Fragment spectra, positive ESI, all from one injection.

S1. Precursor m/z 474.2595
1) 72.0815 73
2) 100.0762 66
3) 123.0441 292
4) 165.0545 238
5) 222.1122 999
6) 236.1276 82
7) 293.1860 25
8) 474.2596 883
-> [M+H]+ of C25H35N3O6, probably Di-dihydrocaffeoyl spermidine, O=C(CCc1ccc(O)c(O)c1)NCCCCNCCCNC(=O)CCc1ccc(O)c(O)c1. Class: Phenols. (p = 0.82). Elutes at 1.5 min.
Peak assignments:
  72.0815 C4H10N+
  100.0762 C5H10NO+
  123.0441 C7H7O2+ from *Cc1ccc(O)c(O)c1
  165.0545 C9H9O3+ from *C(=O)CCc1ccc(O)c(O)c1
  222.1122 C12H16NO3+ from *CCCNC(=O)CCc1ccc(O)c(O)c1
  236.1276 C13H18NO3+ from *CCCCNC(=O)CCc1ccc(O)c(O)c1
  474.2596 C25H36N3O6+ (precursor)
Candidates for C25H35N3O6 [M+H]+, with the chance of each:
  Di-dihydrocaffeoyl spermidine, O=C(CCc1ccc(O)c(O)c1)NCCCCNCCCNC(=O)CCc1ccc(O)c(O)c1 (82%)
  NCCCCN(CCCNC(=O)CCc1ccc(O)c(O)c1)C(=O)CCc1ccc(O)c(O)c1 (6%)
  NCCCNCCCCN(C(=O)CCc1ccc(O)c(O)c1)C(=O)CCc1ccc(O)c(O)c1 (3%)
  NCCCN(CCCCNC(=O)CCc1ccc(O)c(O)c1)C(=O)CCc1ccc(O)c(O)c1 (3%)
  none of these (6%)

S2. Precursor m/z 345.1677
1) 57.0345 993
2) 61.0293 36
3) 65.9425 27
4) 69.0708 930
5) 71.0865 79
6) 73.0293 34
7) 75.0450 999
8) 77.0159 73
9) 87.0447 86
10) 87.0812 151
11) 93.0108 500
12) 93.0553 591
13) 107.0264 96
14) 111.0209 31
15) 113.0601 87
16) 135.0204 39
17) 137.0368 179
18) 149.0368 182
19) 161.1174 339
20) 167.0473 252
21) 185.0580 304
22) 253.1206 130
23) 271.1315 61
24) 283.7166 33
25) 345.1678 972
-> Small ions: 113.0601 C6H9O2+, 93.0553 C3H9O3+, 87.0812 C5H11O+, 87.0447 C4H7O2+, 75.0450 C3H7O2+, 71.0865 C5H11+, 69.0708 C5H9+. Formula: undetermined. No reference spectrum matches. Elutes at 1.8 min.

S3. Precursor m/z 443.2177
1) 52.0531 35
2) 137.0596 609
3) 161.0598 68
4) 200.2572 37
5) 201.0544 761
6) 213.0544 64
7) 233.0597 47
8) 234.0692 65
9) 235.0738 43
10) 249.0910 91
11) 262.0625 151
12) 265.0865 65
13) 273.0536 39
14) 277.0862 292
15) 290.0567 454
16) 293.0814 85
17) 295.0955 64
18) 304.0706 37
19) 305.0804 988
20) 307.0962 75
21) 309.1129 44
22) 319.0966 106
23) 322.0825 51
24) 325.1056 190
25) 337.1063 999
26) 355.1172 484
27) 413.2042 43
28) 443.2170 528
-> Best ion formula, uncertain: C24H31N2O6+. Some main peaks are unassigned, so the spectrum may be mixed. Elutes at 1.5 min.

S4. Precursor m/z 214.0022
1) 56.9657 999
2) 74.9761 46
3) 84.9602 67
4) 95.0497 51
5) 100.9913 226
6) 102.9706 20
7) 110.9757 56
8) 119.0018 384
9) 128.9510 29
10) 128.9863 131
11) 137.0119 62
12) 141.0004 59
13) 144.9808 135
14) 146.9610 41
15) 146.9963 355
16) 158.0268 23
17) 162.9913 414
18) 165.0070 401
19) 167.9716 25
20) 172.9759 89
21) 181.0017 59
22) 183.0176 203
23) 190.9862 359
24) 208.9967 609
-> Reads as calcium adduct ion (CaC6H8NO5+). (p = 0.94). Elutes at 1.5 min.

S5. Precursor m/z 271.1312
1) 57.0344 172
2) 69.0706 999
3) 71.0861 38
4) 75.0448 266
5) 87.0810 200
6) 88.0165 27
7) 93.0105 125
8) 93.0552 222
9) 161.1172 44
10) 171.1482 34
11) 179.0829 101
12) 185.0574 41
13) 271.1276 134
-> Small ions: 93.0552 C3H9O3+, 87.0810 C5H11O+, 75.0448 C3H7O2+, 69.0706 C5H9+, 57.0344 C3H5O+. Formula candidates: C10H24O6P+, score 0.27. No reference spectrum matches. Elutes at 1.8 min.

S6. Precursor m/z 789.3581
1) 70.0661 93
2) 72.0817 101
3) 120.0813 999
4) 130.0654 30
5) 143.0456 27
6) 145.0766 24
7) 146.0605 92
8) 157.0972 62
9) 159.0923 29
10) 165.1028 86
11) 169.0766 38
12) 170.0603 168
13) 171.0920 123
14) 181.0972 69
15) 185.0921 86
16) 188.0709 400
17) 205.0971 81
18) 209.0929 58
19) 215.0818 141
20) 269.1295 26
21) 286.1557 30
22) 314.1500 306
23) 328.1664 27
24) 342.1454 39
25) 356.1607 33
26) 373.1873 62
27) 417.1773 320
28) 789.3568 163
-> Small ions: 171.0920 C11H11N2+, 165.1028 C9H13N2O+, 120.0813 C8H10N+, 72.0817 C4H10N+, 70.0661 C4H8N+. Possible markers: 120.0813 (phenylalanine immonium). Formula: undetermined. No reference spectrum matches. Elutes at 1.8 min.

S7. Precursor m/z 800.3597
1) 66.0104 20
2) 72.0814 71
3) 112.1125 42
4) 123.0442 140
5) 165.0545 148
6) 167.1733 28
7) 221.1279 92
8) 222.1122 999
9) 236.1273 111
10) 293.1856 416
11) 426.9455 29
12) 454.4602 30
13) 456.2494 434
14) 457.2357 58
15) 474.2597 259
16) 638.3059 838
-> Likely formula C40H53N3O14 ([M+H]+, ion C40H54N3O14+). Class: Phenols. (p = 0.86). Elutes at 1.5 min.
Peak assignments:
  72.0814 C4H10N+
  112.1125 C7H14N+
  123.0442 C7H7O2+
  165.0545 C9H9O3+
  221.1279 C12H17N2O2+
  222.1122 C12H16NO3+
  293.1856 C16H25N2O3+
  456.2494 C25H34N3O5+
  457.2357 C25H33N2O6+
  474.2597 C25H36N3O6+

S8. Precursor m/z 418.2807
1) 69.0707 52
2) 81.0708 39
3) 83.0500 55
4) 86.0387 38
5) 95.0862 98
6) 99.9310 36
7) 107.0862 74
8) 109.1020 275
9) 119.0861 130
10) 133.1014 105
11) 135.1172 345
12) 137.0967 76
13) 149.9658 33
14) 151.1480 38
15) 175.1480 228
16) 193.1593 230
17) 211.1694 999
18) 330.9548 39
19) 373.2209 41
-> Likely formula C21H36O7 ([M+NH4]+, ion C21H40NO7+). (p = 0.88). Elutes at 1.8 min.
Peak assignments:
  69.0707 C5H9+
  83.0500 C5H7O+
  95.0862 C7H11+
  107.0862 C8H11+
  109.1020 C8H13+
  119.0861 C9H11+
  133.1014 C10H13+
  135.1172 C10H15+
  137.0967 C9H13O+
  175.1480 C13H19+
  193.1593 C13H21O+
  211.1694 C13H23O2+

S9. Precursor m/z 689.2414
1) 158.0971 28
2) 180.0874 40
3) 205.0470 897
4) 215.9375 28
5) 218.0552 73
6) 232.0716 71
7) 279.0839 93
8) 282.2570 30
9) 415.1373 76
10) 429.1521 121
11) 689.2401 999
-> Likely formula C32H42O15 ([M+Na]+, ion C32H42NaO15+). (p = 0.81). Elutes at 1.3 min.
Peak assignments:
  205.0470 C9H10NaO4+
  279.0839 C12H16NaO6+
  415.1373 C20H24NaO8+
  429.1521 C21H26NaO8+
  689.2401 C32H42NaO15+ (precursor)
Candidates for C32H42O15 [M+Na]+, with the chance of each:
  COc1cc(C(O)C(CO)Oc2c(OC)cc(C(O)C(CO)Oc3c(OC)cc(C(O)C(O)CO)cc3OC)cc2OC)ccc1O (in silico) (13%)
  none of these (87%)

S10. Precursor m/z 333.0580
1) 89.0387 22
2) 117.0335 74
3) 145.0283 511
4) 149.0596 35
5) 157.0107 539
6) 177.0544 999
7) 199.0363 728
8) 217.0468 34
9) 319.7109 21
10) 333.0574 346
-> [M+Na]+ of C14H14O8, probably feruloyl malate, COc1cc(C=CC(=O)OC(CC(=O)O)C(=O)O)ccc1O. Class: Cinnamic acids and derivatives. (p = 0.83). Elutes at 1.5 min.
Peak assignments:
  117.0335 C8H5O+
  145.0283 C9H5O2+
  157.0107 C4H6NaO5+
  177.0544 C10H9O3+ feruloyl acylium
  199.0363 C10H8NaO3+
  333.0574 C14H14NaO8+ (precursor)
Candidates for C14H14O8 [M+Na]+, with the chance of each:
  feruloyl malate, COc1cc(C=CC(=O)OC(CC(=O)O)C(=O)O)ccc1O (83%)
  none of these (17%)

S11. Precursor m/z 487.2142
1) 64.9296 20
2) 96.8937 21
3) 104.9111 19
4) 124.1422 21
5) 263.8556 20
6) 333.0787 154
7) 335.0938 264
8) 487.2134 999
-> Best ion formula, uncertain: C21H36NaO11+. Elutes at 1.9 min.

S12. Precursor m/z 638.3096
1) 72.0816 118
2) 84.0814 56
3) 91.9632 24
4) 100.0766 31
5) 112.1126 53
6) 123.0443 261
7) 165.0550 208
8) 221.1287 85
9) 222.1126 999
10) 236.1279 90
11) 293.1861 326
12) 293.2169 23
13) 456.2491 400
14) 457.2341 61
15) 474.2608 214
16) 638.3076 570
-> [M+H]+ of C34H43N3O9; best candidate, uncertain: O=C(CCc1ccc(O)c(O)c1)NCCCCN(CCCNC(=O)CCc1ccc(O)c(O)c1)C(=O)CCc1ccc(O)c(O)c1. Class: Phenols. (p = 0.56). Elutes at 1.7 min.
Peak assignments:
  72.0816 C4H10N+
  84.0814 C5H10N+
  112.1126 C7H14N+
  123.0443 C7H7O2+
  165.0550 C9H9O3+
  221.1287 C12H17N2O2+
  222.1126 C12H16NO3+
  236.1279 C13H18NO3+
  293.1861 C16H25N2O3+
  456.2491 C25H34N3O5+
  457.2341 C25H33N2O6+
  474.2608 C25H36N3O6+
  638.3076 C34H44N3O9+ (precursor)
Candidates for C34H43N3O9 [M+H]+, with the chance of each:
  O=C(CCc1ccc(O)c(O)c1)NCCCCN(CCCNC(=O)CCc1ccc(O)c(O)c1)C(=O)CCc1ccc(O)c(O)c1 (56%)
  O=C(CCc1ccc(O)c(O)c1)NCCCNCCCCN(C(=O)CCc1ccc(O)c(O)c1)C(=O)CCc1ccc(O)c(O)c1 (in silico) (3%)
  none of these (41%)

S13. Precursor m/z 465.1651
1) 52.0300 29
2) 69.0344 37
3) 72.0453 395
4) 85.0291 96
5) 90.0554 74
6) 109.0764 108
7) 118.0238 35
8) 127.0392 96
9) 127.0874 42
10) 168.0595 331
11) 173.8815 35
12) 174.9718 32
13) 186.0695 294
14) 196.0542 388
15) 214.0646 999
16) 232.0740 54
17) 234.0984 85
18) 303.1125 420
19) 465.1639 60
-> Neutral losses: C6H10O5 to 303.1125. Small ions: 109.0764 C6H9N2+, 90.0554 C3H8NO2+, 85.0291 C4H5O2+, 72.0453 C3H6NO+. Formula candidates: C17H29N4O9S+, score 0.22. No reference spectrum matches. Elutes at 1.4 min.

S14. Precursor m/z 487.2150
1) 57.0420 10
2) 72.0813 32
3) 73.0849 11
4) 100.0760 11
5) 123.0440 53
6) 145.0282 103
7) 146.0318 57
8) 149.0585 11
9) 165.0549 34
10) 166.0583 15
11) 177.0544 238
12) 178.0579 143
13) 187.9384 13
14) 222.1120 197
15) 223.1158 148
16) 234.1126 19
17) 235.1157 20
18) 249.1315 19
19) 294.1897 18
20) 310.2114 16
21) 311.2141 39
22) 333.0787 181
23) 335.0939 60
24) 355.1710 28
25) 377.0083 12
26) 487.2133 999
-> Best ion formula, uncertain: C21H36NaO11+. Elutes at 1.3 min.

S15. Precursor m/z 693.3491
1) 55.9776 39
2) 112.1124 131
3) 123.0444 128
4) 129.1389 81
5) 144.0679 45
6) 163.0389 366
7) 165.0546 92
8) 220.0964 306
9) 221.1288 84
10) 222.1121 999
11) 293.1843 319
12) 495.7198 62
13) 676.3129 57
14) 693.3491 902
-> [M+H]+ of C37H48N4O9, probably O=C(C=Cc1ccc(O)c(O)c1)NCCCN(CCCCNCCCNC(=O)CCc1ccc(O)c(O)c1)C(=O)CCc1ccc(O)c(O)c1. Class: Phenols. (p = 0.76). Elutes at 1.4 min.
Peak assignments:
  112.1124 C7H14N+
  123.0444 C7H7O2+ from *Cc1ccc(O)c(O)c1
  129.1389 C7H17N2+
  163.0389 C9H7O3+ caffeoyl acylium
  165.0546 C9H9O3+
  221.1288 C12H17N2O2+
  222.1121 C12H16NO3+
  693.3491 C37H49N4O9+ (precursor)
Candidates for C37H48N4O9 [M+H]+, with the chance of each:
  O=C(C=Cc1ccc(O)c(O)c1)NCCCN(CCCCNCCCNC(=O)CCc1ccc(O)c(O)c1)C(=O)CCc1ccc(O)c(O)c1 (76%)
  none of these (24%)

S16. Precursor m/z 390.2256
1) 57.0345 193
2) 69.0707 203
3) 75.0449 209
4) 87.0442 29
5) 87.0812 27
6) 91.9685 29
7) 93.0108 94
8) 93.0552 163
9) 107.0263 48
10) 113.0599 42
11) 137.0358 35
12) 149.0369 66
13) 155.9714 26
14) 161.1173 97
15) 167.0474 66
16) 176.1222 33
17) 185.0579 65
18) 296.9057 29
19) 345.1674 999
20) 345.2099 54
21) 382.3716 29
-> Neutral losses: C2H7N to 345.1674. Small ions: 93.0552 C3H9O3+, 75.0449 C3H7O2+, 69.0707 C5H9+, 57.0345 C3H5O+. Formula: undetermined. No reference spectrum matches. Elutes at 1.7 min.

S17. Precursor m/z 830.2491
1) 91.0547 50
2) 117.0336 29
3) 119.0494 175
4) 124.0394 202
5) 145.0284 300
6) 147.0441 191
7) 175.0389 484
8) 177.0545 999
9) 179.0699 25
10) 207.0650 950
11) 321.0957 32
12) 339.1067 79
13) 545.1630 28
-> Best ion formula, uncertain: C39H44NO19+. (p = 0.56). Elutes at 1.6 min.
Peak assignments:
  91.0547 C7H7+
  119.0494 C8H7O+
  124.0394 C6H6NO2+
  145.0284 C9H5O2+
  147.0441 C9H7O2+
  175.0389 C10H7O3+
  177.0545 C10H9O3+
  207.0650 C11H11O4+
  339.1067 C16H19O8+

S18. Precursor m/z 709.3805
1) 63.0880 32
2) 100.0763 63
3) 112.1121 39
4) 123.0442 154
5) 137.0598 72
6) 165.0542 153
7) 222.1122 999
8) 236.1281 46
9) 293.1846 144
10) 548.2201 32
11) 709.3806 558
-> Likely formula C38H52N4O9 ([M+H]+, ion C38H53N4O9+). (p = 0.79). Elutes at 1.6 min.
Peak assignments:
  100.0763 C5H10NO+
  123.0442 C7H7O2+
  137.0598 C8H9O2+
  165.0542 C9H9O3+
  222.1122 C12H16NO3+
  236.1281 C13H18NO3+
  709.3806 C38H53N4O9+ (precursor)

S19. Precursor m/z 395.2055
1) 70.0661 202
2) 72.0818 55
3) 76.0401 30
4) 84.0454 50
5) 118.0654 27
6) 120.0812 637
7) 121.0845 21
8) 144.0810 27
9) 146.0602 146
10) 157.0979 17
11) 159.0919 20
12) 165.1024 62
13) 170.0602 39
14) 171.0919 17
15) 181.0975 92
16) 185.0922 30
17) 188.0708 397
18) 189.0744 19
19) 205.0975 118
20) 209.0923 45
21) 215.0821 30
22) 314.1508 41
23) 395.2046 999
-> Small ions: 120.0812 C8H10N+, 84.0454 C4H6NO+, 72.0818 C4H10N+, 70.0661 C4H8N+. Possible markers: 120.0812 (phenylalanine immonium), 70.0661 (proline immonium). Formula: undetermined. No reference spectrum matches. Elutes at 1.8 min.

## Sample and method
Sample origin: Solanum tuberosum
Acquired on: Orbitrap
Sample: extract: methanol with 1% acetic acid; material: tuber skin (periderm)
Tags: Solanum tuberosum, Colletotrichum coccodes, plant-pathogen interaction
